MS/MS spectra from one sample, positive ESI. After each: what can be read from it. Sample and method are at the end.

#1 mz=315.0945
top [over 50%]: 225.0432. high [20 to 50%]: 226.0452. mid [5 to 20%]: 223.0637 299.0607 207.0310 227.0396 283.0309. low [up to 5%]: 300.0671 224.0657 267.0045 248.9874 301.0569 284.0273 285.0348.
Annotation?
Reads as siloxane background ion. Eluted at 5.7 min.

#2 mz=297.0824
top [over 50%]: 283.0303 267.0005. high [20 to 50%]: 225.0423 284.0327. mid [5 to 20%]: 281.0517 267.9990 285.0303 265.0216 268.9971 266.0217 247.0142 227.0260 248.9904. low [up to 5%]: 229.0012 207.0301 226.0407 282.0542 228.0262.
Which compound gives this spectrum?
Reads as siloxane background ion. This scan alone may not settle the call. Eluted at 5.7 min.

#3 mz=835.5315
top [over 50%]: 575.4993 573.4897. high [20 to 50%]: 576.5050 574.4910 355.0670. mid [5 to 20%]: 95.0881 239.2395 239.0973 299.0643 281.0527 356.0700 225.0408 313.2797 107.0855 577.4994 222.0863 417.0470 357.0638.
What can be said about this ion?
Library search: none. Formula: undetermined. Fragments with one fitting formula: 107.0855 C8H11+. Eluted at 6.7 min.

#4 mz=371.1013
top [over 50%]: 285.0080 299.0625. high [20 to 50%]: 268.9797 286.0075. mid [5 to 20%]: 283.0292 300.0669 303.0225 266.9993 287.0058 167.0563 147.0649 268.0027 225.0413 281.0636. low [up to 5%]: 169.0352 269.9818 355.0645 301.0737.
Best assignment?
Reads as siloxane background ion. Eluted at 6.5 min.

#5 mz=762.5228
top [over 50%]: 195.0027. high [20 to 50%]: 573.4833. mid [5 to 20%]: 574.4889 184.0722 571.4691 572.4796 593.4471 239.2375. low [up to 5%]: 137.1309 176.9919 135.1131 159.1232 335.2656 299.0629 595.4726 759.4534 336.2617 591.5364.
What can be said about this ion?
Composition C40H77NO10P+; not identified further. This scan alone may not settle the call. Eluted at 7.0 min.

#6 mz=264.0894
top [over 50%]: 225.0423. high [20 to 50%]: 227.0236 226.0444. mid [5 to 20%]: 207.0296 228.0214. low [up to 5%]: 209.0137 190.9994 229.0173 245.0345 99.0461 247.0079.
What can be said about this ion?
Reads as siloxane background ion. Eluted at 5.1 min.

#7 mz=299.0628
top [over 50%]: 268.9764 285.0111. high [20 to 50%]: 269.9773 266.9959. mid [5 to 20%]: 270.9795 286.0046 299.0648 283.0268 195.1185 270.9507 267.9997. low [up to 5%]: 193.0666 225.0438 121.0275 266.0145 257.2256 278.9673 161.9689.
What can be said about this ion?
Best ion formula, uncertain: C20H12OP+. Possibly formed in the source. Much of the strong signal is not assigned to this ion. Eluted at 6.9 min.

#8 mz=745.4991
top [over 50%]: 571.4746 [C37H63O4+] 573.4875 [C37H65O4+]. high [20 to 50%]: 574.4890 206.0681 572.4784 261.2216 [C18H29O+] 335.2659 159.1168 [C12H15+]. mid [5 to 20%]: 575.4886 [C33H67O7+] 149.1372 313.2709 239.2454 109.1020 [C8H13+] 122.1035 167.0586 119.0885 311.2531 177.1656.
Best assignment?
Likely formula C40H73O10P ([M+H]+, ion C40H74O10P+). Eluted at 6.2 min.

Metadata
Mass spectrometer: maXis
This injection: method: C18 reversed phase LC, maXis Q-TOF, ESI positive; run type: blank
Data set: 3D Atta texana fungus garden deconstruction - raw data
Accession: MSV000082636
